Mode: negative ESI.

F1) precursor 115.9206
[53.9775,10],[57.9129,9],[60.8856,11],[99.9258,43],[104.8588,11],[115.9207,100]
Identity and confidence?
Likely inorganic or metal-containing ion. The spectrum may be mixed. Observed at 19.5 min. Collision energy 40.

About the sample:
MS platform: Thermo Q Exactive HF-X Orbitrap
This injection: method: negative ion data-dependent MS/MS; run type: pooled QC; chromatography: HILIC; SeQuant ZIC- pHILIC (150 x 2.1mm,5um); material: Blood (serum)
Title: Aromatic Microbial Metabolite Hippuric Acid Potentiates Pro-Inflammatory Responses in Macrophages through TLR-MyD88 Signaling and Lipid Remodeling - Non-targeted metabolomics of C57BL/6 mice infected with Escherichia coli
